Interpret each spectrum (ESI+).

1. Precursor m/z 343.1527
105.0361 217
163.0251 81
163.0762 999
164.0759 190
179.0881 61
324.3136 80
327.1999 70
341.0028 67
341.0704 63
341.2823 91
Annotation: Likely Di(propylene glycol) dibenzoate, CC(COCC(C)OC(=O)c1ccccc1)OC(=O)c1ccccc1 (C20H22O5, [M+H]+). A better scan would help confirm this. It comes off at 8.3 min.
Fragment ions: 163.0762 C10H11O2+ (C10H12O3 lost)
Structure candidates for C20H22O5 [M+H]+, most likely first: 0.76 Di(propylene glycol) dibenzoate, CC(COCC(C)OC(=O)c1ccccc1)OC(=O)c1ccccc1; 0.24 other

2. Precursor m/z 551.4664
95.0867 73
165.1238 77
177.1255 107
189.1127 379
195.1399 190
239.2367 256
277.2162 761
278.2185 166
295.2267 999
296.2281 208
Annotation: Ion C34H63O5+, likely [M+H]+ of C34H62O5; structure open. It comes off at 8.4 min.
Fragment ions: 295.2267 C18H31O3+; 277.2162 C18H29O2+; 239.2367 C16H31O+; 195.1399 C12H19O2+; 189.1127 C9H17O4+; 177.1255 C12H17O+; 95.0867 C7H11+

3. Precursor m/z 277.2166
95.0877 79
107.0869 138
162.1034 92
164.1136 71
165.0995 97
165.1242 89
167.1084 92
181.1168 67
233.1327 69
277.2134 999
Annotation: Ion formula probably C18H29O2+. Possibly formed in the source. It comes off at 8.4 min.

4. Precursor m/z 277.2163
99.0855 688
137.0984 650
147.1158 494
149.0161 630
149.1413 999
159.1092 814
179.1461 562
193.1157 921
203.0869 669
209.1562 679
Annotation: Neutral losses: C5H8 to 209.1562. No confident formula. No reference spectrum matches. It comes off at 8.5 min.

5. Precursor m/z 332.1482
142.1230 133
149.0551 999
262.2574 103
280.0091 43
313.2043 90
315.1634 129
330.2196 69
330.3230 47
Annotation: Ion formula probably C18H22NO5+. A better scan would help confirm this. Some main peaks are unassigned, so the spectrum may be mixed. It comes off at 8.5 min.

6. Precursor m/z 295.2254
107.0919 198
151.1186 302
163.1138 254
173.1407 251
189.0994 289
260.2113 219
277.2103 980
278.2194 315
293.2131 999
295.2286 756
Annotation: Ion formula probably C18H31O3+. Some main peaks are unassigned, so the spectrum may be mixed. It comes off at 8.6 min.

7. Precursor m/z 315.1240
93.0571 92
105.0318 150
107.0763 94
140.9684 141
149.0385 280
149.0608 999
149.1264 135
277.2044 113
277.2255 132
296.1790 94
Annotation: Likely Diethylene glycol dibenzoate, O=C(OCCOCCOC(=O)c1ccccc1)c1ccccc1 (C18H18O5, [M+H]+). A better scan would help confirm this. It comes off at 8.7 min.
Fragment ions: 149.0608 C9H9O2+ (C9H10O3 lost); 105.0318 C7H5O+ benzoyl
Structure candidates for C18H18O5 [M+H]+, most likely first: 0.71 Diethylene glycol dibenzoate, O=C(OCCOCCOC(=O)c1ccccc1)c1ccccc1; 0.29 other

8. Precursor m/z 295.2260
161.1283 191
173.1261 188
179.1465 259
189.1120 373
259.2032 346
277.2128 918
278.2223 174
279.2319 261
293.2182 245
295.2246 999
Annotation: Ion formula probably C18H31O3+. It comes off at 8.7 min.

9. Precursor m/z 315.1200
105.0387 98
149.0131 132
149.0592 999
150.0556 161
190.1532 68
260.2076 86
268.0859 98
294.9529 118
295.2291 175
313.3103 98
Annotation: Likely Diethylene glycol dibenzoate, O=C(OCCOCCOC(=O)c1ccccc1)c1ccccc1 (C18H18O5, [M+H]+). A better scan would help confirm this. It comes off at 8.7 min.
Fragment ions: 149.0592 C9H9O2+ (C9H10O3 lost)
Structure candidates for C18H18O5 [M+H]+, most likely first: 0.78 Diethylene glycol dibenzoate, O=C(OCCOCCOC(=O)c1ccccc1)c1ccccc1; 0.22 other

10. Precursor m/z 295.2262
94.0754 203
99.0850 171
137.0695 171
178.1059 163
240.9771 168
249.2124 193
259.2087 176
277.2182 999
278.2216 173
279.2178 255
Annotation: Ion formula probably C18H31O3+. Some main peaks are unassigned, so the spectrum may be mixed. It comes off at 8.7 min.

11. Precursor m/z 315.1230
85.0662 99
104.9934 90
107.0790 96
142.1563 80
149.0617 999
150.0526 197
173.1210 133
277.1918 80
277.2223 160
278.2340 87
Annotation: Ion formula probably C18H19O5+. A better scan would help confirm this. Some main peaks are unassigned, so the spectrum may be mixed. It comes off at 8.7 min.

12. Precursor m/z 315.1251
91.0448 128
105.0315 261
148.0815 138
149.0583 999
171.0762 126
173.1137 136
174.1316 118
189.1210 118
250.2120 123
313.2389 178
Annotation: Ion formula probably C18H19O5+. A better scan would help confirm this. Some main peaks are unassigned, so the spectrum may be mixed. It comes off at 8.7 min.

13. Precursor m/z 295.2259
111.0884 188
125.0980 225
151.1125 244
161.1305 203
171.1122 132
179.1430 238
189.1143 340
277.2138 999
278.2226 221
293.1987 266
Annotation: Neutral losses: H2O to 277.2138. No confident formula. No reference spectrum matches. It comes off at 8.7 min.

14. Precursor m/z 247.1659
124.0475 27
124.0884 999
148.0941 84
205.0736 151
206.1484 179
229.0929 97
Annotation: Ion formula probably C12H19N6+. A better scan would help confirm this. It comes off at 8.8 min.
Fragment ions: 124.0884 C6H10N3+ (C6H9N3 lost)

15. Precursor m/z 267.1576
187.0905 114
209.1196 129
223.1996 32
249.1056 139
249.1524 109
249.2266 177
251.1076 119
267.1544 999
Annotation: Ion formula probably C13H24NaO4+. A better scan would help confirm this. It comes off at 8.8 min.

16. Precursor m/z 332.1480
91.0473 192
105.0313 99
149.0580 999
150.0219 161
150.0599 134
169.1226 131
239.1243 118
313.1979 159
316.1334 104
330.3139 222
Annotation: The ion is C18H22NO5+. A better scan would help confirm this. It comes off at 8.8 min.
Fragment ions: 169.1226 C10H17O2+ (C8H5NO3 lost); 149.0580 C9H9O2+ (C9H13NO3 lost)
Structure candidates for C18H18O5 [M+NH4]+, most likely first: 0.30 Diethylene glycol dibenzoate, O=C(OCCOCCOC(=O)c1ccccc1)c1ccccc1; 0.70 other

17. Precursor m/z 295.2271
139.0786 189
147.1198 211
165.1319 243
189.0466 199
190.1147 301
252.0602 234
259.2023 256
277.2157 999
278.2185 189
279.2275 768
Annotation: Ion formula probably C18H31O3+. Some main peaks are unassigned, so the spectrum may be mixed. It comes off at 8.8 min.

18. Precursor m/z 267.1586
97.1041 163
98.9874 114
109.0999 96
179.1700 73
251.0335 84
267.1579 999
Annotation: Ion formula probably C13H24NaO4+. A better scan would help confirm this. It comes off at 8.9 min.

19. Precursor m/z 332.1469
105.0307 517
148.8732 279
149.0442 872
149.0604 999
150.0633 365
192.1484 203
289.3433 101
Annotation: The ion is C18H22NO5+. A better scan would help confirm this. It comes off at 8.9 min.
Fragment ions: 149.0604 C9H9O2+ (C9H13NO3 lost); 149.0442 C5H9O5+ (C13H13N lost)
Structure candidates for C18H18O5 [M+NH4]+, most likely first: 0.30 Diethylene glycol dibenzoate, O=C(OCCOCCOC(=O)c1ccccc1)c1ccccc1; 0.70 other

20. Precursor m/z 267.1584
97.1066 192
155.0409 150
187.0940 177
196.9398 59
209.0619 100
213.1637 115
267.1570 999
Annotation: Ion formula probably C13H24NaO4+. A better scan would help confirm this. It comes off at 8.9 min.

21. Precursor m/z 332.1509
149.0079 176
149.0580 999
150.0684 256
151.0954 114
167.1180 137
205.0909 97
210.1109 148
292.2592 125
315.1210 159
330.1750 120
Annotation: Ion C18H22NO5+, likely [M+NH4]+ of C18H18O5; structure open. It comes off at 8.9 min.
Fragment ions: 315.1210 C18H19O5+ (NH3 lost); 210.1109 C11H16NO3+ (C7H6O2 lost); 151.0954 C6H15O4+ (C12H7NO lost); 149.0580 C9H9O2+ (C9H13NO3 lost)
Structure candidates for C18H18O5 [M+NH4]+, most likely first: 0.38 Diethylene glycol dibenzoate, O=C(OCCOCCOC(=O)c1ccccc1)c1ccccc1; 0.62 other

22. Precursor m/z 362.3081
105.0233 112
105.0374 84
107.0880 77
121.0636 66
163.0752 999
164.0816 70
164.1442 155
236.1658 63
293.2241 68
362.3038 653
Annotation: Low-mass fragments fit 164.1442 C11H18N+. Tentative formulas, best first: C23H40NO2+ (45% of fragment height). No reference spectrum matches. It comes off at 9.0 min.

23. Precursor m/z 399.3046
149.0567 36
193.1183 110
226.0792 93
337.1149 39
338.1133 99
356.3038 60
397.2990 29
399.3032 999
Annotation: Ion formula probably C28H40Na+. Another ion of the same compound would help confirm this. It comes off at 9.1 min.

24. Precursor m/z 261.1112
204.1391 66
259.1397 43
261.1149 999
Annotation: Ion formula probably C15H17O4+. A better scan would help confirm this. It comes off at 9.2 min.

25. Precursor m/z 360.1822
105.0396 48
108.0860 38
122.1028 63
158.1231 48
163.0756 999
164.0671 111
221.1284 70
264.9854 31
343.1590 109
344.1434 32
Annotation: Likely Di(propylene glycol) dibenzoate, CC(COCC(C)OC(=O)c1ccccc1)OC(=O)c1ccccc1 or a close isomer (C20H22O5, [M+NH4]+). A better scan would help confirm this. It comes off at 9.3 min.
Fragment ions: 163.0756 C10H11O2+ (C10H15NO3 lost)
Structure candidates for C20H22O5 [M+NH4]+, most likely first: 0.46 Di(propylene glycol) dibenzoate, CC(COCC(C)OC(=O)c1ccccc1)OC(=O)c1ccccc1; 0.19 2-(2-benzoyloxypropoxy)propyl benzoate, CC(COC(=O)c1ccccc1)OCC(C)OC(=O)c1ccccc1; 0.09 2-(1-benzoyloxypropan-2-yloxy)propyl benzoate, CC(COC(=O)c1ccccc1)OC(C)COC(=O)c1ccccc1; 0.08 3-(3-benzoyloxypropoxy)propyl benzoate, O=C(OCCCOCCCOC(=O)c1ccccc1)c1ccccc1; 0.18 other

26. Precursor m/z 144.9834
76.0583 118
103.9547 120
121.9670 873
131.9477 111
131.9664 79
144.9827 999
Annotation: The ion is C5H2N2NaS+. A better scan would help confirm this. Some main peaks are unassigned, so the spectrum may be mixed. It comes off at 9.3 min.

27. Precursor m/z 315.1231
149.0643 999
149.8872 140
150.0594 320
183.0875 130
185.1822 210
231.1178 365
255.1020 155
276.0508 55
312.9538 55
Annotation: Ion formula probably C18H19O5+. A better scan would help confirm this. Some main peaks are unassigned, so the spectrum may be mixed. It comes off at 9.3 min.

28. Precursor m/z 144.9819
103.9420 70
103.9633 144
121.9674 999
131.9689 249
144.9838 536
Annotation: The ion is C5H2N2NaS+. A better scan would help confirm this. Some main peaks are unassigned, so the spectrum may be mixed. It comes off at 9.3 min.

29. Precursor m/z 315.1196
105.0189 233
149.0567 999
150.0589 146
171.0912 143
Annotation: Ion formula probably C18H19O5+. A better scan would help confirm this. Some main peaks are unassigned, so the spectrum may be mixed. It comes off at 9.3 min.

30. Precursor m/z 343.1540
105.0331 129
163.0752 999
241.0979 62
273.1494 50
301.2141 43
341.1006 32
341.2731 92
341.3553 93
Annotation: Likely Di(propylene glycol) dibenzoate, CC(COCC(C)OC(=O)c1ccccc1)OC(=O)c1ccccc1 (C20H22O5, [M+H]+). It comes off at 9.3 min.
Fragment ions: 273.1494 C17H21O3+ (C3H2O2 lost); 163.0752 C10H11O2+ (C10H12O3 lost); 105.0331 C7H5O+ benzoyl
Structure candidates for C20H22O5 [M+H]+, most likely first: 0.71 Di(propylene glycol) dibenzoate, CC(COCC(C)OC(=O)c1ccccc1)OC(=O)c1ccccc1; 0.29 other

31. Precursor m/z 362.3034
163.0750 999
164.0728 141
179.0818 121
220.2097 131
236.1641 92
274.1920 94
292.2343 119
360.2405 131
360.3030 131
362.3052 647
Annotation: Ion formula probably C23H40NO2+. It comes off at 9.3 min.
Fragment ions: 362.3052 C23H40NO2+ (precursor); 236.1641 C14H22NO2+ (C9H18 lost); 163.0750 C10H11O2+ (C13H29N lost)

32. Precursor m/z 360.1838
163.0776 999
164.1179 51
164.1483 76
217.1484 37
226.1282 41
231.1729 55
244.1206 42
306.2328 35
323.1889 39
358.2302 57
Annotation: The ion is C20H26NO5+. A better scan would help confirm this. Some main peaks are unassigned, so the spectrum may be mixed. It comes off at 9.4 min.

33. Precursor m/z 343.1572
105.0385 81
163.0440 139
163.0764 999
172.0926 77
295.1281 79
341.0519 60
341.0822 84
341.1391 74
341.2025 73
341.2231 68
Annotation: Likely Di(propylene glycol) dibenzoate, CC(COCC(C)OC(=O)c1ccccc1)OC(=O)c1ccccc1 (C20H22O5, [M+H]+). A better scan would help confirm this. It comes off at 9.4 min.
Fragment ions: 163.0764 C10H11O2+ (C10H12O3 lost)
Structure candidates for C20H22O5 [M+H]+, most likely first: 0.74 Di(propylene glycol) dibenzoate, CC(COCC(C)OC(=O)c1ccccc1)OC(=O)c1ccccc1; 0.07 3-(3-benzoyloxypropoxy)propyl benzoate, O=C(OCCCOCCCOC(=O)c1ccccc1)c1ccccc1; 0.04 2-(2-benzoyloxypropoxy)propyl benzoate, CC(COC(=O)c1ccccc1)OCC(C)OC(=O)c1ccccc1; 0.15 other

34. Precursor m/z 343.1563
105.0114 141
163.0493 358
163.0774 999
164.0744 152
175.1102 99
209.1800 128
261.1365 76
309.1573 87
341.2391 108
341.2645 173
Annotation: Ion formula probably C20H23O5+. A better scan would help confirm this. Some main peaks are unassigned, so the spectrum may be mixed. It comes off at 9.4 min.

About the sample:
Source given for the study: environmental samples
Instrument: maXis
This injection: method: reverse phase C18, positive ESI, maXis II; setting: semi-arid steppe facility; treatment: cadaver decomposition; material: soil swab near human cadaver
Data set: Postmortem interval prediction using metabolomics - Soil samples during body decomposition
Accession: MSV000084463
